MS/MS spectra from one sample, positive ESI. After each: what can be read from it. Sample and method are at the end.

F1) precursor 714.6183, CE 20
59.050 : 100 = C3H7O+
84.061 : 40
101.061 : 45 = C5H9O2+
248.938 : 40
259.877 : 46
426.349 : 42
Annotation?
A weak lead: CE 22:6, C49H76O2, [M+NH4]+. A better scan would help confirm this. Elutes at 20.7 min.

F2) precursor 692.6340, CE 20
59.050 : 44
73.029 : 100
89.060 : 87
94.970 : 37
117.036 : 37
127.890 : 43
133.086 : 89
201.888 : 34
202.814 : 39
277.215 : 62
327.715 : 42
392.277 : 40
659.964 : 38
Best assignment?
Ion formula probably C47H82NO2+. A better scan would help confirm this. Elutes at 20.7 min.

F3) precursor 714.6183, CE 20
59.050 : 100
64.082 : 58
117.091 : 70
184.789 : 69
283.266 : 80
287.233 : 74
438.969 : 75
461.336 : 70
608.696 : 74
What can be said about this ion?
Ion formula probably C49H80NO2+. A better scan would help confirm this. Much of the strong signal is not assigned to this ion. Elutes at 20.7 min.

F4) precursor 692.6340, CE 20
59.050 : 8 = C3H7O+
61.900 : 5
71.084 : 100 = C5H11+
73.029 : 14 = C3H5O2+
83.101 : 5
89.061 : 11
90.962 : 5
133.086 : 11
177.112 : 7
205.107 : 6
236.822 : 5
277.218 : 7 = C18H29O2+
398.179 : 6
416.765 : 6
418.196 : 7
Which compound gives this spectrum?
Ion formula probably C47H82NO2+. A better scan would help confirm this. Elutes at 20.8 min.

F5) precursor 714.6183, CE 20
59.050 : 100 = C3H7O+
111.108 : 53
117.092 : 68 = C6H13O2+
Which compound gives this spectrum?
A weak lead: CE 22:6, C49H76O2, [M+NH4]+. A better scan would help confirm this. Elutes at 20.8 min.

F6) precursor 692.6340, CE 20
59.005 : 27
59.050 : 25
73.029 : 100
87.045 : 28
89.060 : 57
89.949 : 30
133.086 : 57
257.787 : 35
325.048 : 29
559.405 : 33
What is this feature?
Ion formula probably C47H82NO2+. A better scan would help confirm this. Elutes at 20.8 min.

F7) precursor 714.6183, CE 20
59.050 : 100 = C3H7O+
157.123 : 66
175.966 : 58
300.185 : 56
383.245 : 58
448.958 : 57
574.378 : 61
600.571 : 63 = C40H74NO2+
What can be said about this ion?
Ion formula probably C49H80NO2+. A better scan would help confirm this. Elutes at 20.8 min.

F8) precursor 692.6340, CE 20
59.050 : 38 = C3H7O+
73.029 : 100 = C3H5O2+
89.060 : 55
117.091 : 40 = C6H13O2+
130.893 : 35
133.087 : 76
205.105 : 44
543.804 : 40
Annotation?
Likely formula C47H78O2 ([M+NH4]+, ion C47H82NO2+). Elutes at 20.8 min.

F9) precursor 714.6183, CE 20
59.050 : 100 = C3H7O+
136.146 : 50
232.291 : 45
283.263 : 61 = C18H35O2+
296.118 : 56
301.153 : 50
369.353 : 60
What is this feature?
Ion formula probably C47H81NNaO2+. Another ion of the same compound would help confirm this. Elutes at 20.8 min.

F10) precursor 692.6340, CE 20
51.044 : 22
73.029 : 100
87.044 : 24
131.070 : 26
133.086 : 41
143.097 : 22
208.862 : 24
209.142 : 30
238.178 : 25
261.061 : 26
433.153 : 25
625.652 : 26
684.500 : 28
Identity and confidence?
Ion formula probably C47H82NO2+. A better scan would help confirm this. Much of the strong signal is not assigned to this ion. Elutes at 20.9 min.

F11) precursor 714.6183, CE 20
59.050 : 100 = C3H7O+
85.102 : 53 = C6H13+
101.060 : 73 = C5H9O2+
201.113 : 40
203.865 : 42
What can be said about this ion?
Ion formula probably C49H80NO2+. A better scan would help confirm this. Elutes at 20.9 min.

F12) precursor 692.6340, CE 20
59.050 : 32 = C3H7O+
72.890 : 24
73.029 : 100 = C3H5O2+
89.060 : 41
133.085 : 50
551.496 : 36
Best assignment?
Ion formula probably C47H82NO2+. Elutes at 20.9 min.
Structure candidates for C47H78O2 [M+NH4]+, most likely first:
CCCCCC=CCC=CCC=CCC=CCCCC(=O)OC1CCC2(C)C(CCC3C2CCC2(C)C(C(C)CCCC(C)C)CCC32)C1 0.09
CCC=CCC=CCC=CCCCCCCCCC(=O)OC1CCC2(C)C(=CCC3C2CCC2(C)C(C(C)CCC(C)C(C)C)CCC32)C1 0.07
CCCCCC=CCC=CCC=CCCCCC(=O)OC1CCC2(C)C(=CCC3C2CCC2(C)C(C(C)CCC(CC)C(C)C)CCC32)C1 0.05
other 0.79

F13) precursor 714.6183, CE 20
59.050 : 12 = C3H7O+
70.072 : 4
71.084 : 100 = C5H11+
101.060 : 8 = C5H9O2+
105.000 : 6
117.091 : 9 = C6H13O2+
272.897 : 5
369.357 : 6
403.031 : 6
623.420 : 6
Annotation?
A weak lead: CE 22:6, C49H76O2, [M+NH4]+. A better scan would help confirm this. Elutes at 20.9 min.

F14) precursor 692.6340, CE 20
59.050 : 46 = C3H7O+
61.917 : 29
73.029 : 100 = C3H5O2+
87.045 : 79 = C4H7O2+
89.060 : 66
100.886 : 27
104.907 : 33
117.091 : 44 = C6H13O2+
133.086 : 59
177.113 : 35
248.305 : 31
293.860 : 31
Best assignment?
Likely formula C47H78O2 ([M+NH4]+, ion C47H82NO2+). Likely class: Steroids and steroid derivatives. A better scan would help confirm this. Elutes at 20.9 min.
Structure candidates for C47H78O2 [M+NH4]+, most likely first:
CCCCCC=CCC=CCC=CCC=CCCCC(=O)OC1CCC2(C)C(CCC3C2CCC2(C)C(C(C)CCCC(C)C)CCC32)C1 0.30
CCCCCC=CCC=CCC=CCCCCC(=O)OC1CCC2(C)C(=CCC3C2CCC2(C)C(C(C)CCC(CC)C(C)C)CCC32)C1 0.05
CCC=CCC=CCC=CCCCCCCCCC(=O)OC1CCC2(C)C(=CCC3C2CCC2(C)C(C(C)CCC(C)C(C)C)CCC32)C1 0.05
other 0.60

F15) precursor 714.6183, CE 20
59.050 : 100 = C3H7O+
113.138 : 52
117.091 : 66 = C6H13O2+
369.353 : 89 = C27H45+
659.896 : 60
Best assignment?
Ion formula probably C47H81NNaO2+. Another ion of the same compound would help confirm this. Elutes at 20.9 min.

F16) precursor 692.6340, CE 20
59.050 : 62 = C3H7O+
62.060 : 42
73.029 : 100 = C3H5O2+
87.045 : 72 = C4H7O2+
89.060 : 97
125.066 : 35
133.086 : 79
277.216 : 58 = C18H29O2+
659.078 : 41
Annotation?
Ion formula probably C47H82NO2+. A better scan would help confirm this. Elutes at 20.9 min.

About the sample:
Organism: Homo sapiens
Acquired on: Thermo Q Exactive Plus Orbitrap
Material: adipose tissue
Clinical group: obese
Sample: depot location: Subcutaneous
Project: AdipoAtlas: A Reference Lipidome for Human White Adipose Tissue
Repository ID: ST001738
